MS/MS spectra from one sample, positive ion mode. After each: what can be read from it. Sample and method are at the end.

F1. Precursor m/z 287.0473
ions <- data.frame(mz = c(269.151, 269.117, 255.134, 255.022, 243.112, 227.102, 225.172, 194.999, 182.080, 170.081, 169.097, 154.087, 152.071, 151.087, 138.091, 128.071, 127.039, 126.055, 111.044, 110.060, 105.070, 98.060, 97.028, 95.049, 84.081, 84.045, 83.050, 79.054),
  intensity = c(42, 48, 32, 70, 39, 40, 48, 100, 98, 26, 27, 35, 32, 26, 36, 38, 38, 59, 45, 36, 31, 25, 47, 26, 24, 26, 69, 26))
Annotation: Losses from the precursor: CH4O to 255.022. Small ions: 105.070 C8H9+, 97.028 C5H5O2+, 95.049 C6H7O+, 84.081 C5H10N+, 84.045 C4H6NO+, 83.050 C5H7O+, 79.054 C6H7+. Often a marker: 84.081 (lysine or pipecolate immonium), 84.045 (glutamate or glutamine fragment); isomers are possible. No confident formula. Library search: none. RT 0.7 min.

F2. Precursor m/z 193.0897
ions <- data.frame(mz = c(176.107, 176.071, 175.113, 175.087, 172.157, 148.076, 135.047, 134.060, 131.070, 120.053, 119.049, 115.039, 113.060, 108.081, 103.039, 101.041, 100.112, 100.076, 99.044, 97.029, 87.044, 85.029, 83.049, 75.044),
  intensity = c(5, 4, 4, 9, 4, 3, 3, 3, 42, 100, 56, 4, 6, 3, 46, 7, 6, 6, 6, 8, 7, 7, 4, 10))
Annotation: Best ion formula, uncertain: C8H17O3S+. This scan alone may not settle the call. RT 0.7 min.

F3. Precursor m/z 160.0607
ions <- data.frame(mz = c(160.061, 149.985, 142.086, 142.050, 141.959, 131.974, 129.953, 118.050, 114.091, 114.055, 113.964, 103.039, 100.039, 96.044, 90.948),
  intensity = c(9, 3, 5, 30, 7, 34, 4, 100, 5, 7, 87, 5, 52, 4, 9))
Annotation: C6H10NO4+; most likely C6H9NO4 as [M+H]+. No structure assigned. Estimated probability 0.86. RT 0.9 min.
Annotated peaks: 160.061 C6H10NO4+ precursor; 142.050 C6H8NO3+ (loss of H2O); 118.050 C4H8NO3+ (loss of C2H2O); 114.055 C5H8NO2+ (loss of CH2O2); 103.039 C4H7O3+ (loss of C2H3NO); 100.039 C4H6NO2+ (loss of C2H4O2)

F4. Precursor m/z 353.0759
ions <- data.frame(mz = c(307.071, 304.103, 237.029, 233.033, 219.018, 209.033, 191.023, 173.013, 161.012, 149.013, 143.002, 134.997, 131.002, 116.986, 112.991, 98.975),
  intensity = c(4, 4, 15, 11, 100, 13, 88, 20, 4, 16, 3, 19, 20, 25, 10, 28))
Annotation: Losses from the precursor: C6H10O5 to 191.023, C6H12O6 to 173.013. No confident formula. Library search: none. RT 1.0 min.

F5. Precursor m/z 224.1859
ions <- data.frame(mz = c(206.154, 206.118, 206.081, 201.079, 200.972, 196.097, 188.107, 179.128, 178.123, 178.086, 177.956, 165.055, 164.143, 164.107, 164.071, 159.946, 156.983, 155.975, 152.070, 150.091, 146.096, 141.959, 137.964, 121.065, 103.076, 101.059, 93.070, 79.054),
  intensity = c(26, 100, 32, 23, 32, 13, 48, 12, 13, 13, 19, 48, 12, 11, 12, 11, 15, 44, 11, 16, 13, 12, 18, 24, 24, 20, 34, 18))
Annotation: Losses from the precursor: C2H7N to 179.128. No confident formula. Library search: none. RT 2.7 min.

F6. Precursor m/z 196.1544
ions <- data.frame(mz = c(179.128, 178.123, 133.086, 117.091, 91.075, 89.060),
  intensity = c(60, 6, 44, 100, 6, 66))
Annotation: Likely 2-[2-(2-Ethoxyethoxy)ethoxy]ethanol, CCOCCOCCOCCO (C8H18O4, [M+NH4]+). Likely class: Organooxygen compounds. Estimated probability 0.74. RT 3.1 min.
Ranked candidates for C8H18O4 [M+NH4]+: 2-[2-(2-Ethoxyethoxy)ethoxy]ethanol, CCOCCOCCOCCO (0.74); not listed (0.26)
Annotated peaks: 179.128 C8H19O4+ (loss of NH3); 133.086 C6H13O3+ (loss of C2H9NO); 117.091 C6H13O2+ from *CCOCCOCC; 91.075 C4H11O2+; 89.060 C4H9O2+

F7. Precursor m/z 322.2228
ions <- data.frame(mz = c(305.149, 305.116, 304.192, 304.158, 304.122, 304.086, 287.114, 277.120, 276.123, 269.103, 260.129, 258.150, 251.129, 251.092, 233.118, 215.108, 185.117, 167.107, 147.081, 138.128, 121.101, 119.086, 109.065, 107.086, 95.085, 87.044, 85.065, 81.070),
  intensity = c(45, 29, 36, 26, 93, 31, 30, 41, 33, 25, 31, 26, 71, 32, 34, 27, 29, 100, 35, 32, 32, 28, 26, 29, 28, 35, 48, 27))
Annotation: Best ion formula, uncertain: C15H32NO6+. This spectrum alone may not be enough to confirm it. RT 3.2 min.

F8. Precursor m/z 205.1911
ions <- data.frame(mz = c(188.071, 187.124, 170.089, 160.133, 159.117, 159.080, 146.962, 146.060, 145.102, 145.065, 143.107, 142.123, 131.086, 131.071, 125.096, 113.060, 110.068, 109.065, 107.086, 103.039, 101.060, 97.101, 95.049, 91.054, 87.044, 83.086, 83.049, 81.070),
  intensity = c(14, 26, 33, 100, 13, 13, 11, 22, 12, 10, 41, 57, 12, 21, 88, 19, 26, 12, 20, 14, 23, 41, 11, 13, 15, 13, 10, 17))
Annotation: Ion formula C10H25N2O2+; adduct and structure open. RT 3.3 min.

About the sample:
Source given for the study: environmental samples
Instrument: Q Exactive
Sample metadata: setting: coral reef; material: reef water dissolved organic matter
Data set: Moorea2021 Diel PearlJam Recharge
